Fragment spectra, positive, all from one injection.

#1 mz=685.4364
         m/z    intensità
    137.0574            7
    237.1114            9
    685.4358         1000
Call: The ion is C42H63NaO4P+. Another ion of the same compound would help confirm this. Elutes at 11.7 min.

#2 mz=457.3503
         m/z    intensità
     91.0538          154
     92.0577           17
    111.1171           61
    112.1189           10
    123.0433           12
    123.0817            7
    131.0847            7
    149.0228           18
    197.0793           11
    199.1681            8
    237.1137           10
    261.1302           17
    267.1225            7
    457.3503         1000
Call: By mass alone: 111.1171 C8H15+, 91.0538 C7H7+. Commonly read as 91.0538 (benzyl or tropylium), though other structures fit. Elutes at 8.5 min.

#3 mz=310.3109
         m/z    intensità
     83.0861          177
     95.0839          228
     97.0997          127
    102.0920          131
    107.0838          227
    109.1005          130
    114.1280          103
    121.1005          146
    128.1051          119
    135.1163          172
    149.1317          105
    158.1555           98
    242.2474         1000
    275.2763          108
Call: Likely formula C20H39NO ([M+H]+, ion C20H40NO+). Elutes at 9.2 min.
Assigned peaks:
242.2474 C15H32NO+
149.1317 C11H17+
135.1163 C10H15+
121.1005 C9H13+
114.1280 C7H16N+
109.1005 C8H13+
102.0920 C5H12NO+
83.0861 C6H11+

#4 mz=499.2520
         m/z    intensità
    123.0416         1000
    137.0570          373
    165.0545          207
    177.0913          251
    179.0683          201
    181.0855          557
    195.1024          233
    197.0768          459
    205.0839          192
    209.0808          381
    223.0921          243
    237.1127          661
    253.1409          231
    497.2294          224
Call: No confident match or formula. Elutes at 9.8 min.

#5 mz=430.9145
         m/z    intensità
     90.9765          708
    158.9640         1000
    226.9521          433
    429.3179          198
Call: Likely salt cluster ion: C6H6O12Na7+. Elutes at 12.3 min.

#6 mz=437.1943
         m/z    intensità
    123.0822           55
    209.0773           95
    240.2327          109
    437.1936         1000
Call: The ion is C24H30NaO6+. Another ion of the same compound would help confirm this. Elutes at 6.4 min.

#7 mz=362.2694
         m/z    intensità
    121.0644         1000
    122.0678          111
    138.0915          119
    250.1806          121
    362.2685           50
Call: Likely formula C22H35NO3 ([M+H]+, ion C22H36NO3+). Elutes at 7.9 min.
Assigned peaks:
362.2685 precursor
250.1806 C15H24NO2+
138.0915 C8H12NO+
121.0644 C8H9O+

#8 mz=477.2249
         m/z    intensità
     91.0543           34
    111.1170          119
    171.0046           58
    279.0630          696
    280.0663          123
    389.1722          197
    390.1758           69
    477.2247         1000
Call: [M+Na]+ of C27H34O6; a weak lead is CC(C)C(=O)OCC(C)(C)C(OC(=O)c1ccccc1C(=O)OCc1ccccc1)C(C)C or something close to it. Likely class: Benzene and substituted derivatives. Elutes at 8.5 min.
Candidates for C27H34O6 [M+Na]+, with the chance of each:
CC(C)C(=O)OCC(C)(C)C(OC(=O)c1ccccc1C(=O)OCc1ccccc1)C(C)C: 56%
CCCC(=O)OCC(C)(C)C(OC(=O)c1ccccc1C(=O)OCc1ccccc1)C(C)C: 8%
CC(C)C(=O)OC(C(C)C)C(C)(C)COC(=O)c1ccccc1C(=O)OCc1ccccc1 (in silico): 3%
other: 33%
Assigned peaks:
477.2247 precursor
389.1722 C23H26NaO4+
279.0630 C15H12NaO4+
111.1170 C8H15+
91.0543 C7H7+

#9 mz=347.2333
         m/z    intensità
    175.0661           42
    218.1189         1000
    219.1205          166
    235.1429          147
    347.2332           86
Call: Ion formula probably C20H31N2O3+. A better scan would help confirm this. Elutes at 6.4 min.

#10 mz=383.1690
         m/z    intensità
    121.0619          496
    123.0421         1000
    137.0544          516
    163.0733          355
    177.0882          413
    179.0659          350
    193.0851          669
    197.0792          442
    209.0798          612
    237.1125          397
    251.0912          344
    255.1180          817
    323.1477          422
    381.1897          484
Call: Likely formula C17H28O8 ([M+Na]+, ion C17H28NaO8+). Elutes at 11.4 min.

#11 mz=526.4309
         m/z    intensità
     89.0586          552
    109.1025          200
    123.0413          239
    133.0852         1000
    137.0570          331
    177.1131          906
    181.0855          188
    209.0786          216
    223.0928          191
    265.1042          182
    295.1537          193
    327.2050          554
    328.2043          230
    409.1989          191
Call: The ion is C27H60NO8+. A better scan would help confirm this. Elutes at 8.2 min.

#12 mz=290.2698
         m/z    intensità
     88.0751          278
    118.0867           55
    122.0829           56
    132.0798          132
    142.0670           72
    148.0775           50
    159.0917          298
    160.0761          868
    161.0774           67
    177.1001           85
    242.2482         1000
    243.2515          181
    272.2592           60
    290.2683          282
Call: Ion formula probably C16H36NO3+. Elutes at 5.7 min.

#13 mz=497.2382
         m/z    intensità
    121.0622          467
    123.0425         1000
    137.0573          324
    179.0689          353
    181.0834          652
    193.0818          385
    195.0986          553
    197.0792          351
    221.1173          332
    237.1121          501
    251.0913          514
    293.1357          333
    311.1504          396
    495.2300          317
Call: Likely formula C23H38O10 ([M+Na]+, ion C23H38NaO10+). A better scan would help confirm this. Elutes at 12.1 min.
Assigned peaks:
293.1357 C14H22NaO5+
251.0913 C13H15O5+
237.1121 C13H17O4+
221.1173 C13H17O3+
197.0792 C8H14NaO4+
195.0986 C9H16NaO3+
181.0834 C8H14NaO3+
179.0689 C8H12NaO3+
137.0573 C6H10NaO2+
121.0622 C6H10NaO+

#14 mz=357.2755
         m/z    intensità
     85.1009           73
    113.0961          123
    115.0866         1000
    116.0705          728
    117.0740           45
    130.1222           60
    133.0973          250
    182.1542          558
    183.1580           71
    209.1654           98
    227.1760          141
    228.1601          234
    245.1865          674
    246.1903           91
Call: Tentatively 2,5-bis(heptanoylamino)pentanoic acid, CCCCCCC(=O)NCCCC(NC(=O)CCCCCC)C(=O)O (C19H36N2O4, [M+H]+). Elutes at 5.9 min.
Candidates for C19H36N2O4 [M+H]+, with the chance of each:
2,5-bis(heptanoylamino)pentanoic acid, CCCCCCC(=O)NCCCC(NC(=O)CCCCCC)C(=O)O: 65%
5-amino-2-[di(heptanoyl)amino]pentanoic acid, CCCCCCC(=O)N(C(=O)CCCCCC)C(CCCN)C(=O)O: 7%
other: 28%
Assigned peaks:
245.1865 C12H25N2O3+
228.1601 C12H22NO3+
227.1760 C12H23N2O2+
209.1654 C12H21N2O+
182.1542 C11H20NO+
133.0973 C5H13N2O2+
130.1222 C7H16NO+
116.0705 C5H10NO2+
115.0866 C5H11N2O+
113.0961 C7H13O+
85.1009 C6H13+

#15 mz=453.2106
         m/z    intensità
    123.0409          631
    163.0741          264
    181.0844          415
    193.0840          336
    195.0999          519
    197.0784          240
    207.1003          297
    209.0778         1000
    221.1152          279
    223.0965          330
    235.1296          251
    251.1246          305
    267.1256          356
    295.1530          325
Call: Ion formula probably C21H34NaO9+. A better scan would help confirm this. Elutes at 10.6 min.
Assigned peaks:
251.1246 C12H20NaO4+
235.1296 C12H20NaO3+
223.0965 C12H15O4+
221.1152 C11H18NaO3+
209.0778 C9H14NaO4+
197.0784 C8H14NaO4+
195.0999 C9H16NaO3+
193.0840 C9H14NaO3+
181.0844 C8H14NaO3+

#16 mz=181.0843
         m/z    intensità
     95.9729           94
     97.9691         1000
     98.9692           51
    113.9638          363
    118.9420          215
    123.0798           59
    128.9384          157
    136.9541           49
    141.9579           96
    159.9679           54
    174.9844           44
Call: Reads as inorganic or metal-containing ion. Elutes at 12.6 min.

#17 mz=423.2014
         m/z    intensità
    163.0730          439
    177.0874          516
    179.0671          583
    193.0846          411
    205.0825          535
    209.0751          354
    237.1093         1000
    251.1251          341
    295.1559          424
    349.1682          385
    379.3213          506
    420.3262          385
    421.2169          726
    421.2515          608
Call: Ion formula probably C20H32NaO8+. A better scan would help confirm this. Elutes at 9.7 min.

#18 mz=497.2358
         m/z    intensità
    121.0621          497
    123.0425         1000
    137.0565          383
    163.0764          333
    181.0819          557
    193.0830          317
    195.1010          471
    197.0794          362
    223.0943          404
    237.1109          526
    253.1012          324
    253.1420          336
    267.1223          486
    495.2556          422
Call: Ion formula probably C23H38NaO10+. A better scan would help confirm this. Elutes at 10.4 min.
Assigned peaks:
267.1223 C14H19O5+
253.1420 C12H22NaO4+
253.1012 C20H13+
223.0943 C10H16NaO4+
197.0794 C8H14NaO4+
195.1010 C11H15O3+
193.0830 C9H14NaO3+
163.0764 C10H11O2+
137.0565 C6H10NaO2+
121.0621 C6H10NaO+

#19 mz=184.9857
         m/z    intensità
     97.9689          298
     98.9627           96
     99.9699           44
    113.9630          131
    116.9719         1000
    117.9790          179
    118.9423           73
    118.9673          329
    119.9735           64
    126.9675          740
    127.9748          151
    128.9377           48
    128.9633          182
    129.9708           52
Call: Reads as inorganic or metal-containing ion. Elutes at 12.4 min.

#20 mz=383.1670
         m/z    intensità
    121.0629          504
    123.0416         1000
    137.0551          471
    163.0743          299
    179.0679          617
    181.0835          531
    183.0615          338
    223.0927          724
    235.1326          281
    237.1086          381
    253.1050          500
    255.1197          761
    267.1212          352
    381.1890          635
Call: Ion formula probably C17H28NaO8+. Elutes at 12.0 min.
Assigned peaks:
267.1212 C12H20NaO5+
255.1197 C11H20NaO5+
253.1050 C11H18NaO5+
235.1326 C14H19O3+
181.0835 C8H14NaO3+
179.0679 C8H12NaO3+
121.0629 C6H10NaO+

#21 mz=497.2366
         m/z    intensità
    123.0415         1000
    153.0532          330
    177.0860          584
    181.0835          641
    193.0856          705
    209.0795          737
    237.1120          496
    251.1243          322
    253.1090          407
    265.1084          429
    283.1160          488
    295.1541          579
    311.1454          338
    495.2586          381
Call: No annotation. Elutes at 9.7 min.

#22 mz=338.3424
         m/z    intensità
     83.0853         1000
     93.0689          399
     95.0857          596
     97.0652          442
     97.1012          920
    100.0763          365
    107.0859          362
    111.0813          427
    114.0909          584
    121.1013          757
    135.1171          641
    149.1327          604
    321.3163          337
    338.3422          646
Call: Likely formula C22H43NO ([M+H]+, ion C22H44NO+). Likely class: Fatty Acyls. Elutes at 9.9 min.
Assigned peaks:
338.3422 precursor
149.1327 C11H17+
135.1171 C10H15+
121.1013 C9H13+
114.0909 C6H12NO+
111.0813 C7H11O+
107.0859 C8H11+
100.0763 C5H10NO+
97.1012 C7H13+
97.0652 C6H9O+
95.0857 C7H11+
83.0853 C6H11+

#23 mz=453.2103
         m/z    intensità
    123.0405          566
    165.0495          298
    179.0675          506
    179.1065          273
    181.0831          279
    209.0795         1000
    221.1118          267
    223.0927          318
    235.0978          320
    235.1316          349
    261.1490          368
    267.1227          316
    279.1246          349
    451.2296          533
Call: Ion formula probably C21H34NaO9+. Elutes at 11.0 min.

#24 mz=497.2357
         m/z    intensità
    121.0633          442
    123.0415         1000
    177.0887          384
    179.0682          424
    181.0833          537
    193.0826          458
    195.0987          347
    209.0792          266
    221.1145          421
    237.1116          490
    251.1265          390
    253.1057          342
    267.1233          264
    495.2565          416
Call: Likely formula C23H38O10 ([M+Na]+, ion C23H38NaO10+). A better scan would help confirm this. Elutes at 10.9 min.
Assigned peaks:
267.1233 C14H19O5+
253.1057 C11H18NaO5+
251.1265 C12H20NaO4+
237.1116 C13H17O4+
221.1145 C11H18NaO3+
209.0792 C9H14NaO4+
195.0987 C9H16NaO3+
181.0833 C8H14NaO3+
179.0682 C8H12NaO3+
177.0887 C9H14NaO2+
121.0633 C6H10NaO+

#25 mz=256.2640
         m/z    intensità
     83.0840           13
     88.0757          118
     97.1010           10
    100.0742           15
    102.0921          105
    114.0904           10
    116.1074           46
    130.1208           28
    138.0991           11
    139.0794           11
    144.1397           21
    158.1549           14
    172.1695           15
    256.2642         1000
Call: Likely Palmitamide, CCCCCCCCCCCCCCCC(N)=O or a close isomer (C16H33NO, [M+H]+). Elutes at 8.4 min.
Candidates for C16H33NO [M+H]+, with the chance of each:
Palmitamide, CCCCCCCCCCCCCCCC(N)=O: 76%
other: 24%
Assigned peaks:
256.2642 precursor
172.1695 C10H22NO+
158.1549 C9H20NO+
116.1074 C6H14NO+
102.0921 C5H12NO+
97.1010 C7H13+
88.0757 C4H10NO+

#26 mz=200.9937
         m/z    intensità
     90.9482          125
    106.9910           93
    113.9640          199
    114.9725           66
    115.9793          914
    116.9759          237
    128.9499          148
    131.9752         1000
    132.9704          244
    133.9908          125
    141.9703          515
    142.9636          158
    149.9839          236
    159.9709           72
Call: Reads as inorganic or metal-containing ion. Elutes at 12.6 min.

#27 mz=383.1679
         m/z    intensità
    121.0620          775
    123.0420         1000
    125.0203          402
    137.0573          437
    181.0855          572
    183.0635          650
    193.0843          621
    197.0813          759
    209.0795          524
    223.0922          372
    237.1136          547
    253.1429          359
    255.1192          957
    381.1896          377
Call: Likely formula C17H28O8 ([M+Na]+, ion C17H28NaO8+). Elutes at 10.9 min.
Assigned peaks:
253.1429 C14H21O4+
197.0813 C10H13O4+
193.0843 C9H14NaO3+
183.0635 C7H12NaO4+
181.0855 C10H13O3+
137.0573 C6H10NaO2+
125.0203 C4H6NaO3+
121.0620 C6H10NaO+

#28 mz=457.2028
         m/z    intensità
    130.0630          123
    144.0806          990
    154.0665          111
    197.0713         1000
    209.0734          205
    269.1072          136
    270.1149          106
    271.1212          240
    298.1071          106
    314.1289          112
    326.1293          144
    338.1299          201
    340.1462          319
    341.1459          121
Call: Ion formula probably C30H25N4O+. Elutes at 6.7 min.
Assigned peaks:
338.1299 C22H16N3O+
326.1293 C21H16N3O+
314.1289 C20H16N3O+
270.1149 C19H14N2+•
269.1072 C19H13N2+
197.0713 C12H9N2O+
144.0806 C10H10N+

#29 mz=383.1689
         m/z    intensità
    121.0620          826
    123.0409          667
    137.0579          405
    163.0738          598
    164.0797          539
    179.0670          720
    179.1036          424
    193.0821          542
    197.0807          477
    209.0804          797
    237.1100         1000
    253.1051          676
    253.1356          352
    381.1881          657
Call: Likely formula C17H28O8 ([M+Na]+, ion C17H28NaO8+). Elutes at 10.4 min.
Assigned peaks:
253.1051 C11H18NaO5+
237.1100 C11H18NaO4+
209.0804 C11H13O4+
197.0807 C10H13O4+
179.1036 C9H16NaO2+
179.0670 C8H12NaO3+
163.0738 C8H12NaO2+
137.0579 C6H10NaO2+
121.0620 C6H10NaO+

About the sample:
MS platform: maXis
Method: LC-MS/MS positive mode, maXis Q-ToF
Run type: standard
Material: synthetic N-acyl amide mixture from C7:0 fatty acid
Project: Synthetic mixtures of acyl amides
Tags: acyl amides, lipid
